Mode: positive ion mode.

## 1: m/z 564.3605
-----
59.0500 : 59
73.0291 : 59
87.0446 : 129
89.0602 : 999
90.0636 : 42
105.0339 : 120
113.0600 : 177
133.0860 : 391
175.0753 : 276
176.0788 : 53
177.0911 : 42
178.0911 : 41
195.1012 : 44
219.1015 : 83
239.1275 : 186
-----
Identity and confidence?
Low-mass fragments fit 113.0600 C6H9O2+, 89.0602 C4H9O2+, 87.0446 C4H7O2+, 73.0291 C3H5O2+, 59.0500 C3H7O+. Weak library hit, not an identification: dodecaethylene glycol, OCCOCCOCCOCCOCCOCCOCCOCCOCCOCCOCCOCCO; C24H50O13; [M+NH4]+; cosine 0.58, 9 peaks. RT 7.1 min.

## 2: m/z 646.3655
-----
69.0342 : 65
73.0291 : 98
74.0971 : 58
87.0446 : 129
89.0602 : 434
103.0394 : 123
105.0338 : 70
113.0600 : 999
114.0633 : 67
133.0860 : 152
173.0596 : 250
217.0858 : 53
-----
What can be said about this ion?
Low-mass fragments fit 113.0600 C6H9O2+, 103.0394 C4H7O3+, 89.0602 C4H9O2+, 87.0446 C4H7O2+, 74.0971 C4H12N+, 73.0291 C3H5O2+, 69.0342 C4H5O+. RT 7.0 min.

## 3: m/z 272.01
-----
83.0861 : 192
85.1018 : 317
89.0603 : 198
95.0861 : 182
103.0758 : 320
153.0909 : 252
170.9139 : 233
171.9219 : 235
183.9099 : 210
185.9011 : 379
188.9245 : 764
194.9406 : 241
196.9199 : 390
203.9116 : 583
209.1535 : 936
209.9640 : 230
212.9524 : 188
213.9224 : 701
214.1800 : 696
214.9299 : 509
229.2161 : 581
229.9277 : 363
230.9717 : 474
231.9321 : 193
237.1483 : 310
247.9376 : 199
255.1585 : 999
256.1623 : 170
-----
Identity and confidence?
Unknown. RT 7.0 min.

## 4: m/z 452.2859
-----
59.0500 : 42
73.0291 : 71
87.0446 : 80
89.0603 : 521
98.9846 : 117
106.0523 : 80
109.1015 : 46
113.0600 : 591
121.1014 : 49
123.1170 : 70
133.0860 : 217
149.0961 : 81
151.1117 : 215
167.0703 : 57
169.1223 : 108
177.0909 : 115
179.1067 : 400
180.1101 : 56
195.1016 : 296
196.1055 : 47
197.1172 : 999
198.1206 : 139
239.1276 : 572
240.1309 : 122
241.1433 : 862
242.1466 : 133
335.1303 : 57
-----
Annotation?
Low-mass fragments fit 123.1170 C9H15+, 113.0600 C6H9O2+, 89.0603 C4H9O2+, 87.0446 C4H7O2+, 73.0291 C3H5O2+. RT 7.1 min.

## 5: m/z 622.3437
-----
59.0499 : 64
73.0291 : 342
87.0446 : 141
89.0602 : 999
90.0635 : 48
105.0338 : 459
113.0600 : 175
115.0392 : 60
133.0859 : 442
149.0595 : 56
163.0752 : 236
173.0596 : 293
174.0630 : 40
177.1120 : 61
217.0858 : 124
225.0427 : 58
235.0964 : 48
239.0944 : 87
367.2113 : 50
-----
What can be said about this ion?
Low-mass fragments fit 115.0392 C5H7O3+, 113.0600 C6H9O2+, 89.0602 C4H9O2+, 87.0446 C4H7O2+, 73.0291 C3H5O2+, 59.0499 C3H7O+. RT 7.0 min.

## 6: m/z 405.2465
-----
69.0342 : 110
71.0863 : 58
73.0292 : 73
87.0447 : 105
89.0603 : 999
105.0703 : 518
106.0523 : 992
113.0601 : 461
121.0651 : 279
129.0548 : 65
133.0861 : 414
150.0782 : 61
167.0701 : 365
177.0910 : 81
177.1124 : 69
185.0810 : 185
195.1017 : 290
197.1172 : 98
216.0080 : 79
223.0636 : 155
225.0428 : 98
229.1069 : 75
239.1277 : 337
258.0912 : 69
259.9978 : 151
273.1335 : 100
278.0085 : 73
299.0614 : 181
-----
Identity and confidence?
Low-mass fragments fit 150.0782 C6H8N5+, 133.0861 C6H13O3+, 129.0548 C6H9O3+, 121.0651 C8H9O+, 113.0601 C6H9O2+, 105.0703 C8H9+, 89.0603 C4H9O2+, 87.0447 C4H7O2+, 73.0292 C3H5O2+, 71.0863 C5H11+, 69.0342 C4H5O+. RT 7.1 min.

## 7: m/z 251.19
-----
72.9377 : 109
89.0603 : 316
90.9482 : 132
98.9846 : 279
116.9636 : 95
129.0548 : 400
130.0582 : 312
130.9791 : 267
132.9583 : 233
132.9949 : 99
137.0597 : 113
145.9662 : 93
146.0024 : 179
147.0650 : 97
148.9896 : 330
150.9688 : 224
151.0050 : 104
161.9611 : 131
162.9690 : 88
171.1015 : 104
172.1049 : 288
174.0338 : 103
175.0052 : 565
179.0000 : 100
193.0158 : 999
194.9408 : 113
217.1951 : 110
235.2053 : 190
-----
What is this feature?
No confident match or formula. RT 7.1 min.

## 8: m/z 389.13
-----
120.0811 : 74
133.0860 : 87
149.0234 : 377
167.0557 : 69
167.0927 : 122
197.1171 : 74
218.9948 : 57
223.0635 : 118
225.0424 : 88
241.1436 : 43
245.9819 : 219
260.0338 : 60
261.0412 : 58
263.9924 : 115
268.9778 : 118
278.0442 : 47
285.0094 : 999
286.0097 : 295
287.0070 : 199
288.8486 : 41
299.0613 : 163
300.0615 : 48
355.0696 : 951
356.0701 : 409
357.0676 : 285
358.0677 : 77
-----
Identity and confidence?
Reads as siloxane background ion. RT 7.0 min.

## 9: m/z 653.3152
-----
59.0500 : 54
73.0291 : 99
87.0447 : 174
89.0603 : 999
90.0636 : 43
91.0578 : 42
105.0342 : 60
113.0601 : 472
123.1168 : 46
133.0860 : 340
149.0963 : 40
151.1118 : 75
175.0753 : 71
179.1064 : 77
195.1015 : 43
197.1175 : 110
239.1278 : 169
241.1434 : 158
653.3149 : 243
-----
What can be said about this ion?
Low-mass fragments fit 113.0601 C6H9O2+, 89.0603 C4H9O2+, 87.0447 C4H7O2+, 73.0291 C3H5O2+, 59.0500 C3H7O+. RT 7.0 min.

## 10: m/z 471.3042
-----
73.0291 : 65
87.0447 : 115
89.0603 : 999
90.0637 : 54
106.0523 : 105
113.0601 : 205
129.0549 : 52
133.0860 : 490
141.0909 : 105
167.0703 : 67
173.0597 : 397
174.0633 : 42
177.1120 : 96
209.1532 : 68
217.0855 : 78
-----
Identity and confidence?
Low-mass fragments fit 129.0549 C6H9O3+, 113.0601 C6H9O2+, 89.0603 C4H9O2+, 87.0447 C4H7O2+, 73.0291 C3H5O2+. RT 7.0 min.

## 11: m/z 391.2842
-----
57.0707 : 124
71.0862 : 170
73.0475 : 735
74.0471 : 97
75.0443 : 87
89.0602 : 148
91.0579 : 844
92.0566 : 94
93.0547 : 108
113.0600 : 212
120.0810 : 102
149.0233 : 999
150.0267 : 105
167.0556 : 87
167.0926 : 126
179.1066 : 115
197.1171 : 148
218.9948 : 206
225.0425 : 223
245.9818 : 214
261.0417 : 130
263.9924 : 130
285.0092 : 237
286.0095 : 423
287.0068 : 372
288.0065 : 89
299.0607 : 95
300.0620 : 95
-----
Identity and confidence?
Low-mass fragments fit 120.0810 C8H10N+, 113.0600 C6H9O2+, 93.0547 C3H9O3+, 89.0602 C4H9O2+, 75.0443 C3H7O2+, 71.0862 C5H11+, 57.0707 C4H9+. RT 7.0 min.

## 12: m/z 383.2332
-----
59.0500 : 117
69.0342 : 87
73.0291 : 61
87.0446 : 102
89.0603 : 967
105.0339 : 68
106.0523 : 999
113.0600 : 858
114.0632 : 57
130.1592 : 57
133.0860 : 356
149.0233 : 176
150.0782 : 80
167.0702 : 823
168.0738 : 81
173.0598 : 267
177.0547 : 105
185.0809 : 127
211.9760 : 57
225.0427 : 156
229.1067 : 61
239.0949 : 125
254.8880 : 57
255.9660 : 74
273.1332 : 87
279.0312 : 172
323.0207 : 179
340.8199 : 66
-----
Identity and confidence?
Low-mass fragments fit 150.0782 C6H8N5+, 130.1592 C8H20N+, 113.0600 C6H9O2+, 89.0603 C4H9O2+, 87.0446 C4H7O2+, 73.0291 C3H5O2+, 69.0342 C4H5O+, 59.0500 C3H7O+. RT 7.1 min.

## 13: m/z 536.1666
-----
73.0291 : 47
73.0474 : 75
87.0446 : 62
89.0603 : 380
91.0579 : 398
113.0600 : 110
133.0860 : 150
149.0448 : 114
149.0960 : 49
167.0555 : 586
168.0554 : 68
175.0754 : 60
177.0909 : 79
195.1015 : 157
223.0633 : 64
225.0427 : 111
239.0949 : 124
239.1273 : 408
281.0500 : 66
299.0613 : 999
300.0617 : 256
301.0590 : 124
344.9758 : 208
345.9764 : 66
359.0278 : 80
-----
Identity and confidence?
Reads as siloxane background ion. RT 7.0 min.

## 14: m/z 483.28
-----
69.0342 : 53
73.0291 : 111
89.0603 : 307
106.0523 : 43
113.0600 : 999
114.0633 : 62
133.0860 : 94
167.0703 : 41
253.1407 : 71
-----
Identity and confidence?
Low-mass fragments fit 113.0600 C6H9O2+, 89.0603 C4H9O2+, 73.0291 C3H5O2+, 69.0342 C4H5O+. RT 7.0 min.

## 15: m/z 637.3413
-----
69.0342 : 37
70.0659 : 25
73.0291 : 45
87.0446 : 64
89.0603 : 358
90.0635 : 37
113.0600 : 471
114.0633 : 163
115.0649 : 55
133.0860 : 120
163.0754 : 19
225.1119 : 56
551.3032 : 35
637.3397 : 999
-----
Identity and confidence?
Low-mass fragments fit 113.0600 C6H9O2+, 89.0603 C4H9O2+, 87.0446 C4H7O2+, 73.0291 C3H5O2+, 70.0659 C4H8N+, 69.0342 C4H5O+. RT 7.0 min.

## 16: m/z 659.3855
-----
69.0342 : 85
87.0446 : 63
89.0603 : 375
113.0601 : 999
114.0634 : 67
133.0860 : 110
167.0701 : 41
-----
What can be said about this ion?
Low-mass fragments fit 113.0601 C6H9O2+, 89.0603 C4H9O2+, 87.0446 C4H7O2+, 69.0342 C4H5O+. RT 7.0 min.

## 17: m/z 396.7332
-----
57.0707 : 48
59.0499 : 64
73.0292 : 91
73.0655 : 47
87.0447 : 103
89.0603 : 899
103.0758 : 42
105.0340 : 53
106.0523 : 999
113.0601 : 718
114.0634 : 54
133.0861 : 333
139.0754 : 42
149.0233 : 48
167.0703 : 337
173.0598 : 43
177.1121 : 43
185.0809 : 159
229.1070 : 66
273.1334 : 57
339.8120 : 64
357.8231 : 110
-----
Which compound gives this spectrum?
Low-mass fragments fit 113.0601 C6H9O2+, 89.0603 C4H9O2+, 87.0447 C4H7O2+, 73.0292 C3H5O2+, 59.0499 C3H7O+. RT 7.1 min.

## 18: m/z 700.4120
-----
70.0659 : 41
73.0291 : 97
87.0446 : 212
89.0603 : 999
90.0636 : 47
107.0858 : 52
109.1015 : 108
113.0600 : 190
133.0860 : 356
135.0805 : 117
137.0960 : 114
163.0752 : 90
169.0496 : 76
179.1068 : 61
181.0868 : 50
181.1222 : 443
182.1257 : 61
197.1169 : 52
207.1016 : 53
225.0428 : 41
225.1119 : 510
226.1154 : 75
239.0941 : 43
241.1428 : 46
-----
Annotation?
Low-mass fragments fit 113.0600 C6H9O2+, 109.1015 C8H13+, 107.0858 C8H11+, 89.0603 C4H9O2+, 87.0446 C4H7O2+, 73.0291 C3H5O2+. RT 7.0 min.

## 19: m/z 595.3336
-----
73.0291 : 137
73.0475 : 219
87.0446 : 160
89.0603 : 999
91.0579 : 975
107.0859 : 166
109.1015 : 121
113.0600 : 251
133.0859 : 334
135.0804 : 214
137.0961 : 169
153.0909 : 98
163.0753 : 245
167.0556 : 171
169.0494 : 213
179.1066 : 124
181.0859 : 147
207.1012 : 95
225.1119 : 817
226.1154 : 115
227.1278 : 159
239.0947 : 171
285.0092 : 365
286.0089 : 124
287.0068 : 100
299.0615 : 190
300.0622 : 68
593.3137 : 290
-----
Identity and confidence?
Low-mass fragments fit 113.0600 C6H9O2+, 109.1015 C8H13+, 107.0859 C8H11+, 89.0603 C4H9O2+, 87.0446 C4H7O2+, 73.0291 C3H5O2+. RT 7.1 min.

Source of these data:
Organism or sample type: Theonella swinhoei
MS platform: Q Exactive
Preparation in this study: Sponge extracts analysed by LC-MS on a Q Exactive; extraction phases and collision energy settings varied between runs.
Study: Theonella swinhoei (white chemotype)
